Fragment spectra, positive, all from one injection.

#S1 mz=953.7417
67.0548 21 C5H7+
69.0704 12 C5H9+
74.0970 7
79.0548 12 C6H7+
81.0704 23 C6H9+
91.0545 8 C7H7+
93.0703 10 C7H9+
95.0859 16 C7H11+
951.7247 15
953.7383 100 C57H102NaO9+ (precursor)
What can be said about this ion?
Ion formula probably C57H102NaO9+. Another ion of the same compound would help confirm this. Confidence 0.69. Eluted at 5.0 min.

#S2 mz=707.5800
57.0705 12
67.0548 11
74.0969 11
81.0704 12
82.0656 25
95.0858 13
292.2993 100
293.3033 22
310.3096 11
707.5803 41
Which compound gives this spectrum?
Low-mass fragments fit 95.0858 C7H11+, 82.0656 C5H8N+, 81.0704 C6H9+, 74.0969 C4H12N+, 67.0548 C5H7+, 57.0705 C4H9+. Eluted at 4.9 min.

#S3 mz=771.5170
55.0549 14 C4H7+
57.0706 24 C4H9+
67.0548 29 C5H7+
69.0704 18 C5H9+
81.0703 29 C6H9+
83.0859 13 C6H11+
95.0858 32 C7H11+
109.1012 18 C8H13+
184.0732 16 C9H12O4+•
195.0027 100 C3H9NaO6P+
Identity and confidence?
Ion formula probably C40H77NaO10P+. Eluted at 4.9 min.

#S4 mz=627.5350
57.0706 70 C4H9+
67.0548 68 C5H7+
71.0861 43 C5H11+
79.0547 46 C6H7+
81.0703 60 C6H9+
91.0546 74 C7H7+
95.0859 60 C7H11+
229.0011 66
341.3041 100
627.5338 62 C41H71O4+ (precursor)
Identity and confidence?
Ion formula probably C41H71O4+. Confidence 0.51. Eluted at 5.0 min.

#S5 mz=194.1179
58.0658 25 C3H8N+ (loss of C8H8O2)
89.0601 13
107.0494 14 C7H7O+ (loss of C4H9NO)
134.0965 12 C9H12N+ (loss of C2H4O2)
135.0441 67 C8H7O2+ (loss of C3H9N)
136.0864 18
151.0973 11
192.1371 15
192.1748 20
194.1170 100 C11H16NO2+ (precursor)
Annotation?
C11H16NO2+; most likely C11H15NO2 as [M+H]+. No structure assigned. Confidence 0.79. Eluted at 5.0 min.

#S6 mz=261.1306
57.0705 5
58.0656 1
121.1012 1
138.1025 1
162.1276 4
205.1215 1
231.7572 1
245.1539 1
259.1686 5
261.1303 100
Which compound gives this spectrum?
Low-mass fragments fit 138.1025 C7H12N3+, 121.1012 C9H13+, 58.0656 C3H8N+, 57.0705 C4H9+. Eluted at 5.0 min.

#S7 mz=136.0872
56.0502 44 C3H6N+ (loss of C4H4N2)
91.0547 32
95.0608 48 C5H7N2+ (loss of C2H3N)
96.0686 29
108.0810 99
109.0764 48 C6H9N2+ (loss of HCN)
119.0353 34
121.0886 29
134.0714 29
136.0859 100 C7H10N3+ (precursor)
Identity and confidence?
Ion formula C7H10N3+; adduct and structure open. Confidence 0.97. Eluted at 5.0 min.

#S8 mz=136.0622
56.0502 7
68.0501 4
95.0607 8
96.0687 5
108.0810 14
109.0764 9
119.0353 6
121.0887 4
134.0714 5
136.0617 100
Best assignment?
Ion formula C5H6N5+; adduct and structure open. Eluted at 5.0 min.

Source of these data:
MS platform: Q Exactive Plus
Method: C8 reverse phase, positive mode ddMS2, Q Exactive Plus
Run type: standard
Dataset: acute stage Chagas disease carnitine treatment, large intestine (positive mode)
